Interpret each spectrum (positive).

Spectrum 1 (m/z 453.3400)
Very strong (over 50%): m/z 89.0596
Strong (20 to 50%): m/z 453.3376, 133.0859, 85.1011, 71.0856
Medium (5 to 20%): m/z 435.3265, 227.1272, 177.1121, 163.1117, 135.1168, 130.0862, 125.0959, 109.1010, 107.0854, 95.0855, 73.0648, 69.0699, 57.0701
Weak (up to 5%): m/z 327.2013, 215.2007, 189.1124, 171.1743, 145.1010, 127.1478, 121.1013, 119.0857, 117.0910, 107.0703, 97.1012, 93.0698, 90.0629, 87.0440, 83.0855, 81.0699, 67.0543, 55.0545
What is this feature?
Tentative composition C23H49O8+. A better scan would help confirm this. (p = 0.69). It comes off at 6.1 min.
Peak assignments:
453.3376 C23H49O8+ precursor
227.1272 C12H19O4+
177.1121 C8H17O4+
163.1117 C11H15O+
135.1168 C10H15+
133.0859 C6H13O3+
125.0959 C8H13O+
121.1013 C9H13+
109.1010 C8H13+
107.0854 C8H11+
97.1012 C7H13+
95.0855 C7H11+
93.0698 C7H9+
89.0596 C4H9O2+
87.0440 C4H7O2+
85.1011 C6H13+
83.0855 C6H11+
81.0699 C6H9+
73.0648 C4H9O+
71.0856 C5H11+
69.0699 C5H9+
57.0701 C4H9+
Ranked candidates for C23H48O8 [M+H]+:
CCCCCCCCCOCCOCCOCCOCCOCCOCCOCCO, p=0.34
other, p=0.66

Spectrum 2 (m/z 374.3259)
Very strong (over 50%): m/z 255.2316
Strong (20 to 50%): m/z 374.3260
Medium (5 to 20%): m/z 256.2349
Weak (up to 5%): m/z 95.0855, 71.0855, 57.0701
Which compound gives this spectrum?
Tentatively bis(2-hydroxyethyl)-methyl-(2-tetradecanoyloxyethyl)azanium, CCCCCCCCCCCCCC(=O)OCC[N+](C)(CCO)CCO or a related isomer (C21H44NO4, [M]+). (p = 0.60). It comes off at 6.1 min.
Peak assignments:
374.3260 C21H44NO4+ precursor
255.2316 C16H31O2+
Ranked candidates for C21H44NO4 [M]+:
bis(2-hydroxyethyl)-methyl-(2-tetradecanoyloxyethyl)azanium, CCCCCCCCCCCCCC(=O)OCC[N+](C)(CCO)CCO, p=0.60
other, p=0.40

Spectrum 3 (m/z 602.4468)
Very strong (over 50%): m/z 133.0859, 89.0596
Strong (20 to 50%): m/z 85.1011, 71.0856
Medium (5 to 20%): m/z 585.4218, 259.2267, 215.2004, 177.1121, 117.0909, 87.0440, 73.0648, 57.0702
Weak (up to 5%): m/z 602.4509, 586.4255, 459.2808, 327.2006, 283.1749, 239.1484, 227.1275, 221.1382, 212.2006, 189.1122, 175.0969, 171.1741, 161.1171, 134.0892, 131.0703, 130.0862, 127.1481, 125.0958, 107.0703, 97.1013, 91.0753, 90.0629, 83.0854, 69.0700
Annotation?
Tentatively CCCCCCCCCOCCOCCOCCOCCOCCOCCOCCOCCOCCOCCO (C29H60O11, [M+NH4]+). Class: Organooxygen compounds. (p = 0.60). It comes off at 6.2 min.
Peak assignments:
602.4509 C29H64NO11+ precursor
585.4218 C29H61O11+ (NH3 lost)
259.2267 C15H31O3+
215.2004 C13H27O2+
177.1121 C8H17O4+
133.0859 C6H13O3+
117.0909 C6H13O2+
89.0596 C4H9O2+
87.0440 C4H7O2+
85.1011 C6H13+
73.0648 C4H9O+
71.0856 C5H11+
57.0702 C4H9+
Ranked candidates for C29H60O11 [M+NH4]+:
CCCCCCCCCOCCOCCOCCOCCOCCOCCOCCOCCOCCOCCO, p=0.60
other, p=0.40

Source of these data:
Source given for the study: built environment
Acquired on: Q Exactive
Sample: method: C18 positive ESI Q Exactive Plus; extract: 50% ethanol; surface location: lounge1; material: wood surface swab; setting: office building
Dataset: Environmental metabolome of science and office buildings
